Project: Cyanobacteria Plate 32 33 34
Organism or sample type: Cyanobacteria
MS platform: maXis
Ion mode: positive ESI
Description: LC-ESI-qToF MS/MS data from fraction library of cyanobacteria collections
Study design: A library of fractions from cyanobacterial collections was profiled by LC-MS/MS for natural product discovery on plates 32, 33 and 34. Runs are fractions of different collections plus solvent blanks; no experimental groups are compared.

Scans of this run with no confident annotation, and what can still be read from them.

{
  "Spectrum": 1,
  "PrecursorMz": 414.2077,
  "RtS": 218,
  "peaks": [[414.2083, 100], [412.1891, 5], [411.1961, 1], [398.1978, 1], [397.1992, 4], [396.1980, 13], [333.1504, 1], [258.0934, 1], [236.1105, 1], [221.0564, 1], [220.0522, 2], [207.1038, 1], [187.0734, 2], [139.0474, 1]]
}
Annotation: Tentative composition C22H33NNaO3S+. This ion alone may not settle the call. (p = 0.81).
Peak formulas, by exact mass: 187.0734: C10H12NaO2+ | 207.1038: C9H19O3S+ | 236.1105: C13H18NOS+ loss of C9H15NaO2 | 396.1980: C22H31NNaO2S+ loss of H2O | 414.2083: precursor

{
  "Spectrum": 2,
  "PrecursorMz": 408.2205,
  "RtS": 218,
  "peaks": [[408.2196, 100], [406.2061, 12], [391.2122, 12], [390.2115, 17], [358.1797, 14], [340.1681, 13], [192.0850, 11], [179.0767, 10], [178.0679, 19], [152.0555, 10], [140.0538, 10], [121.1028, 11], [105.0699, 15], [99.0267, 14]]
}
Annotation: Tentative composition C22H34NO4S+. This scan alone may not settle the call. (p = 0.87).
Peak formulas, by exact mass: 99.0267: C5H7S+ | 105.0699: C8H9+ | 140.0538: C7H10NS+ | 178.0679: C10H12NS+ | 179.0767: C10H13NS+• | 192.0850: C11H14NS+ | 340.1681: C18H28O4S+• | 390.2115: C22H32NO3S+ loss of H2O | 408.2196: precursor

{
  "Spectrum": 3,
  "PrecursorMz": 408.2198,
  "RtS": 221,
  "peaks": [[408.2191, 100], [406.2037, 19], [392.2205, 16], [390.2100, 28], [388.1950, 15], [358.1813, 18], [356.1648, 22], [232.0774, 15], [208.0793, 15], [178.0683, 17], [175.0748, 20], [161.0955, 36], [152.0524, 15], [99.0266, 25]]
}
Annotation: Tentative composition C22H34NO4S+. This scan alone may not settle the call. (p = 0.82).
Peak formulas, by exact mass: 99.0266: C5H7S+ | 152.0524: C8H10NS+ | 161.0955: C11H13O+ | 175.0748: C11H11O2+ | 178.0683: C10H12NS+ | 208.0793: C11H14NOS+ | 232.0774: C13H14NOS+ loss of C9H20O3 | 358.1813: C21H28NO2S+ loss of CH6O2 | 390.2100: C22H32NO3S+ loss of H2O | 408.2191: precursor

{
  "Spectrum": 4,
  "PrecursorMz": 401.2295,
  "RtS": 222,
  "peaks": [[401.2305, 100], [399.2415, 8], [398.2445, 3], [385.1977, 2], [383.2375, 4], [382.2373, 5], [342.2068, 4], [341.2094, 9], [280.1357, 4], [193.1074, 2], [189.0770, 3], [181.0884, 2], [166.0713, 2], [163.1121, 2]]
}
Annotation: Tentative composition C22H34NaO5+. This scan alone may not settle the call.

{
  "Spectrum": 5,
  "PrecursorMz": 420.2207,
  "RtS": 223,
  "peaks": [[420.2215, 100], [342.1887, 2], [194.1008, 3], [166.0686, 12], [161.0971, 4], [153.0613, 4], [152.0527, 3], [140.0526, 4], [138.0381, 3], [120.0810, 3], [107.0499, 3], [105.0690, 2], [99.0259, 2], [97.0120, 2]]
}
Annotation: Ranked ion formulas (unconfirmed): C23H34NO4S+ (score 0.65, explains 92%). If right, neutral C23H33NO4S, [M+H]+. Assuming C23H34NO4S+: main product ions: 342.1887 C21H28NOS+, 194.1008 C11H16NS+, 166.0686 C9H12NS+, 161.0971 C11H13O+, 152.0527 C8H10NS+, 140.0526 C7H10NS+, 138.0381 C7H8NS+, 120.0810 C8H10N+, 107.0499 C7H7O+, 105.0690 C8H9+, 99.0259 C5H7S+. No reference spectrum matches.

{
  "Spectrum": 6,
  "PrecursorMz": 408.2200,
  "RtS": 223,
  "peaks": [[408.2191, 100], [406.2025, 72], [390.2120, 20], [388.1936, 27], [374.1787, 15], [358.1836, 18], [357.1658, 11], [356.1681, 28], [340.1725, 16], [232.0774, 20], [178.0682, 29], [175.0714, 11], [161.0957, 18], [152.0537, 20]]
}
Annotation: Tentative composition C22H34NO4S+. This scan alone may not settle the call. (p = 0.73).
Peak formulas, by exact mass: 152.0537: C8H10NS+ | 161.0957: C11H13O+ | 178.0682: C10H12NS+ | 232.0774: C13H14NOS+ loss of C9H20O3 | 340.1725: C21H26NOS+ loss of CH8O3 | 356.1681: C21H26NO2S+ loss of CH8O2 | 358.1836: C21H28NO2S+ loss of CH6O2 | 374.1787: C21H28NO3S+ loss of CH6O | 390.2120: C22H32NO3S+ loss of H2O | 408.2191: precursor

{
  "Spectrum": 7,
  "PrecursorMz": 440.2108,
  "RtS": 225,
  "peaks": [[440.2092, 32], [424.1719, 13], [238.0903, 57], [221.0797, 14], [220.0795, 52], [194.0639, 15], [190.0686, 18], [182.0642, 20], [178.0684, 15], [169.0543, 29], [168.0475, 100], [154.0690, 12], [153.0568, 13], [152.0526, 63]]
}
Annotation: Ranked ion formulas (unconfirmed): C22H34NO6S+ (score 0.42, explains 87%). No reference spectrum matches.

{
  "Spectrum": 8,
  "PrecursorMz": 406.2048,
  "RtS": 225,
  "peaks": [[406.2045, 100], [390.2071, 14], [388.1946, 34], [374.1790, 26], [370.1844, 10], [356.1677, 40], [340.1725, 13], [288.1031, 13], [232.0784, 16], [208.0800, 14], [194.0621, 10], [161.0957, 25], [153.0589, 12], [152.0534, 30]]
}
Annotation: Losses from the precursor: H2O to 388.1946, CH4O to 374.1790, 2 H2O to 370.1844. Ranked ion formulas (unconfirmed): C22H32NO4S+ (score 0.82, explains 92%). If right, neutral C22H31NO4S, [M+H]+. Assuming C22H32NO4S+: fragments: 388.1946 C22H30NO3S+, 374.1790 C21H28NO3S+, 370.1844 C22H28NO2S+, 356.1677 C21H26NO2S+, 340.1725 C21H26NOS+, 288.1031 C16H18NO2S+, 232.0784 C13H14NOS+, 208.0800 C11H14NOS+, 194.0621 C10H12NOS+, 161.0957 C11H13O+, 152.0534 C8H10NS+. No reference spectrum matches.

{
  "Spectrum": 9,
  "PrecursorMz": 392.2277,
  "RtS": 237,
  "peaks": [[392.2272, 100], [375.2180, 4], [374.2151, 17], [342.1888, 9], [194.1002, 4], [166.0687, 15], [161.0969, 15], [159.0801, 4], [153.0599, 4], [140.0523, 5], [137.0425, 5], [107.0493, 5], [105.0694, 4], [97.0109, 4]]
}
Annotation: Tentative composition C22H34NO3S+. (p = 0.70).
Peak formulas, by exact mass: 97.0109: C5H5S+ | 105.0694: C8H9+ | 107.0493: C7H7O+ | 137.0425: C8H9S+ | 140.0523: C7H10NS+ | 153.0599: C8H11NS+• | 159.0801: C11H11O+ | 161.0969: C11H13O+ | 166.0687: C9H12NS+ | 194.1002: C11H16NS+ loss of C11H18O3 | 342.1888: C21H28NOS+ loss of CH6O2 | 374.2151: C22H32NO2S+ loss of H2O | 392.2272: precursor

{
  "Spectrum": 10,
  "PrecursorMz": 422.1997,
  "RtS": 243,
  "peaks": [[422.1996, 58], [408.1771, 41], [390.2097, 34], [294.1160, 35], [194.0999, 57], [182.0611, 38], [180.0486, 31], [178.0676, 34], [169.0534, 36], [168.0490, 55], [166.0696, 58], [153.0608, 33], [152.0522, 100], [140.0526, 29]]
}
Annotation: No confident formula. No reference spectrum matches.

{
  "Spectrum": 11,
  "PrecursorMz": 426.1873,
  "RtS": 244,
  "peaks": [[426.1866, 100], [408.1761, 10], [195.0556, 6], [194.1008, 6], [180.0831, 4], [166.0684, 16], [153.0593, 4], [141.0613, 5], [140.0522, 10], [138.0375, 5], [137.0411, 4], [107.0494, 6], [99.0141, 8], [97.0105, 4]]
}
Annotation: Losses from the precursor: H2O to 408.1761. No confident formula. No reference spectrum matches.

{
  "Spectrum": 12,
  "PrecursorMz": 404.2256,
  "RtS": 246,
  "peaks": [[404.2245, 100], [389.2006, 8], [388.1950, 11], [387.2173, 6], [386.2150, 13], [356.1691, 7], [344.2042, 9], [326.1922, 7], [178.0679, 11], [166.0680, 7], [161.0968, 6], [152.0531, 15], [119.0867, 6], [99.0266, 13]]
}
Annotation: Losses from the precursor: H2O to 386.2150, C2H4O2 to 344.2042. Ranked ion formulas (unconfirmed): C23H34NO3S+ (score 0.66, explains 87%). If right, neutral C23H33NO3S, [M+H]+. Assuming C23H34NO3S+: assigned ions: 388.1950 C22H30NO3S+, 386.2150 C23H32NO2S+, 356.1691 C21H26NO2S+, 344.2042 C21H30NOS+, 326.1922 C21H28NS+, 178.0679 C10H12NS+, 166.0680 C9H12NS+, 161.0968 C11H13O+, 152.0531 C8H10NS+, 99.0266 C5H7S+. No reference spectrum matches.

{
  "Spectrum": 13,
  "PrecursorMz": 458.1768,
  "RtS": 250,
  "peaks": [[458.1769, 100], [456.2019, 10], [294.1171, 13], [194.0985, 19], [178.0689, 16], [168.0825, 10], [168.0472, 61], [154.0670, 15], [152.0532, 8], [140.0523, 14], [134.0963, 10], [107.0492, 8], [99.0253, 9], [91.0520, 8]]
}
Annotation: Fragments with one fitting formula: 134.0963 C9H12N+. No confident formula. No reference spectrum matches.

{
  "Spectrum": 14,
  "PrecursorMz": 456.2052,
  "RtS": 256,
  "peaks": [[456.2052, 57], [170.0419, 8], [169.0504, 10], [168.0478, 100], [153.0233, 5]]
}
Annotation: Ranked ion formulas (unconfirmed): C22H34NO7S+ (score 0.25, explains 90%). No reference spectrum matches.

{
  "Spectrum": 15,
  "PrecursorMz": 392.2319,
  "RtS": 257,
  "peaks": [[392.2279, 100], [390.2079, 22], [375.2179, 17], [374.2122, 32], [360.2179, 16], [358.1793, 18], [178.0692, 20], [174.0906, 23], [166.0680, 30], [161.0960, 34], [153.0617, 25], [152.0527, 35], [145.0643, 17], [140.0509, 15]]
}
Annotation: No confident formula. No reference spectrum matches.

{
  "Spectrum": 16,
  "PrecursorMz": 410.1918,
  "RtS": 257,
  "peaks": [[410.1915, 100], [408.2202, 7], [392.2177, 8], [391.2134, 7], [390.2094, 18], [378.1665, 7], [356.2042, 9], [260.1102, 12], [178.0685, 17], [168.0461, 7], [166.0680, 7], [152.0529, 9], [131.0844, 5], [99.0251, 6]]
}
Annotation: Losses from the precursor: CH4O to 378.1665. No confident formula. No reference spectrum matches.

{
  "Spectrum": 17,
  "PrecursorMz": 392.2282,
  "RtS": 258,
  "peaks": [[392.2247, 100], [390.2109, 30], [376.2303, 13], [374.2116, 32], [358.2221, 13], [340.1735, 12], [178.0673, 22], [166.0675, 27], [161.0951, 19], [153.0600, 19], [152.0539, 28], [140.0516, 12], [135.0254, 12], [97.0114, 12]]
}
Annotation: No confident formula. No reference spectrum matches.

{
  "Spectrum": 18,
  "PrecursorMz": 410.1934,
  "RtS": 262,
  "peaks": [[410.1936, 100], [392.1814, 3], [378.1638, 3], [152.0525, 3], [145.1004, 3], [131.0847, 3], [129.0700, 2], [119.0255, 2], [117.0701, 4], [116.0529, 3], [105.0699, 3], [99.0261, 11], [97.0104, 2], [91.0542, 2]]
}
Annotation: Losses from the precursor: H2O to 392.1814. Fragments with one fitting formula: 145.1004 C11H13+, 129.0700 C10H9+, 117.0701 C9H9+, 105.0699 C8H9+, 91.0542 C7H7+. Commonly read as 91.0542 (benzyl or tropylium), though other structures fit. No confident formula. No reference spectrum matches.

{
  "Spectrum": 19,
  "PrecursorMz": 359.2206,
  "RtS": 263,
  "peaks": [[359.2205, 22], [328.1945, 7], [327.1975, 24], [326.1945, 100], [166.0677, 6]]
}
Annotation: Tentative composition C20H32NaO4+. Some main peaks are unassigned, so the spectrum may be mixed.

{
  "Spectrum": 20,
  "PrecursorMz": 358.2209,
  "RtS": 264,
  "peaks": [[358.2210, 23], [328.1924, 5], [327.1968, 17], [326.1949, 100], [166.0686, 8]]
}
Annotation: Losses from the precursor: CH4O to 326.1949. Ranked ion formulas (unconfirmed): C22H32NOS+ (score 0.27, explains 72%). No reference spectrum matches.

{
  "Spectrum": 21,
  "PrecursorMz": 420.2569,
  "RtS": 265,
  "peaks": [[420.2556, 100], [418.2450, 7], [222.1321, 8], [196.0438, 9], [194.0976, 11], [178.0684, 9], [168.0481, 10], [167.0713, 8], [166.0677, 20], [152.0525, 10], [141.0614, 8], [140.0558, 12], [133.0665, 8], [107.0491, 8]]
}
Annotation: Tentative composition C24H38NO3S+. (p = 0.57).
Peak formulas, by exact mass: 107.0491: C7H7O+ | 152.0525: C8H10NS+ | 166.0677: C9H12NS+ | 168.0481: C8H10NOS+ | 178.0684: C10H12NS+ | 196.0438: C9H10NO2S+ | 222.1321: C13H20NS+ loss of C11H18O3 | 420.2556: precursor

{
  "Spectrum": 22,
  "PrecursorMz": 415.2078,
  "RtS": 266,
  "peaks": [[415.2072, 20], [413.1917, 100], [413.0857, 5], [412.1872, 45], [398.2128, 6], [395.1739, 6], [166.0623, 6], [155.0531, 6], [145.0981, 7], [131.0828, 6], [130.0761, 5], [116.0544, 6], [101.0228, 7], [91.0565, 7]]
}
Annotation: Tentative composition C22H32NaO6+. This scan alone may not settle the call.

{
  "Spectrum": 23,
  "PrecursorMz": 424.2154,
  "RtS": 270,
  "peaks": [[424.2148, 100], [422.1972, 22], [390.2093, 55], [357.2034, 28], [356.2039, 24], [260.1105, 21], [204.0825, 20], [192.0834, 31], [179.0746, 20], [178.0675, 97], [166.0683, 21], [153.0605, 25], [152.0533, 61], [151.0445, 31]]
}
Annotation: Ranked ion formulas (unconfirmed): C22H34NO5S+ (score 0.79, explains 100%). If right, neutral C22H33NO5S, [M+H]+. Assuming C22H34NO5S+: peaks explained: 357.2034 C22H29O4+, 260.1105 C15H18NOS+, 192.0834 C11H14NS+, 179.0746 C7H15O3S+, 178.0675 C10H12NS+, 166.0683 C9H12NS+, 152.0533 C8H10NS+. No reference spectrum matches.

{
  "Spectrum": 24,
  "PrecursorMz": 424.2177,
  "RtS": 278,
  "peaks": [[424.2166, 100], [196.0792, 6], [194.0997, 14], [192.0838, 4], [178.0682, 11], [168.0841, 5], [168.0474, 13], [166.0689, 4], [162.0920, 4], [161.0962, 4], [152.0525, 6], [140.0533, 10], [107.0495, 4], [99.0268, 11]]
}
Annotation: Fragments with one fitting formula: 107.0495 C7H7O+. Ranked ion formulas (unconfirmed): C22H34NO5S+ (score 0.16, explains 100%). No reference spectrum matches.

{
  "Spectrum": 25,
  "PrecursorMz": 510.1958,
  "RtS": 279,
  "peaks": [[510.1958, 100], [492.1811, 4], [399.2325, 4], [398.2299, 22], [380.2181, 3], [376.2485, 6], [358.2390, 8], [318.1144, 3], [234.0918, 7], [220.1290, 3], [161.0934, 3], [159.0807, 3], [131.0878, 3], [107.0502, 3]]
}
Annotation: Fragments with one fitting formula: 107.0502 C7H7O+. No confident formula. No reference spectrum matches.

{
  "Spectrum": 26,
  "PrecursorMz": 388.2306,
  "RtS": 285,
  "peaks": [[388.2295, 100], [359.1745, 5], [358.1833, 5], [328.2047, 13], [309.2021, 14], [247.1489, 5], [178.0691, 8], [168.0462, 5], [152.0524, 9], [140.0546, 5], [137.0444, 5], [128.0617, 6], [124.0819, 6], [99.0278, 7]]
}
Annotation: No confident formula. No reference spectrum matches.

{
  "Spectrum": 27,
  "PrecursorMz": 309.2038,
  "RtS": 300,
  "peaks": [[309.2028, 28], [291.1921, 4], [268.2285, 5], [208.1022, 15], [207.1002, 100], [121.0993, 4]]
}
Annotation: C16H30NaO4+; most likely C16H30O4 as [M+Na]+. No structure assigned. (p = 0.87).
Peak formulas, by exact mass: 207.1002: C10H16NaO3+ loss of C6H14O | 291.1921: C16H28NaO3+ loss of H2O | 309.2028: precursor

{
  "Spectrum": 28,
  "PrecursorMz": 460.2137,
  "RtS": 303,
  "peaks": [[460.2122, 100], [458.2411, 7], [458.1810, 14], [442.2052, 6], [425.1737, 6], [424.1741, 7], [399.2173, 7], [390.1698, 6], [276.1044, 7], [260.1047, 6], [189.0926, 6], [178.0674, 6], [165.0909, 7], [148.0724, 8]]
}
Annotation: Tentative composition C23H35NNaO5S+. This ion alone may not settle the call. (p = 0.86).
Peak formulas, by exact mass: 148.0724: C7H11NNaO+ | 165.0909: C10H13O2+ | 178.0674: C10H12NS+ | 390.1698: C19H29NNaO4S+ loss of C4H6O | 460.2122: precursor

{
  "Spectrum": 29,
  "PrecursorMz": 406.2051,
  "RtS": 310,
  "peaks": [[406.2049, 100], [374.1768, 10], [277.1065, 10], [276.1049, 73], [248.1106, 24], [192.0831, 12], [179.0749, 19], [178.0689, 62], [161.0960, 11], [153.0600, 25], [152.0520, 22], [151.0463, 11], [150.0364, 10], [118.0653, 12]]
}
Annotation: Losses from the precursor: CH4O to 374.1768. Fragments with one fitting formula: 118.0653 C8H8N+. No confident formula. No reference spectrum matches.
